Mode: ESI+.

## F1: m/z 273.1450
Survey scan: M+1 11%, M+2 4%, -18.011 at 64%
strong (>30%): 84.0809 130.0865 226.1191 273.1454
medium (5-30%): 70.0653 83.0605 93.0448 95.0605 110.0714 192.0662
Tentative composition C12H21N2O5+. Likely class: Carboxylic acids and derivatives. tR 853 s. CE 53.
Peaks: 273.1454 C12H21N2O5+ (precursor); 192.0662 C10H10NO3+ (loss of C2H11NO2); 130.0865 C6H12NO2+ (loss of C6H9NO3); 95.0605 C5H7N2+ (loss of C7H14O5); 93.0448 C5H5N2+ (loss of C7H16O5); 84.0809 C5H10N+ (loss of C7H11NO5); 83.0605 C4H7N2+ (loss of C8H14O5); 70.0653 C4H8N+

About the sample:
Organism listed for the study: Mus musculus
Acquired on: Thermo Q Exactive Orbitrap
Sample: chromatography: HILIC; Merck SeQuant ZIC-pHILIC (150 x 2.1mm,5um); material: Feces
Data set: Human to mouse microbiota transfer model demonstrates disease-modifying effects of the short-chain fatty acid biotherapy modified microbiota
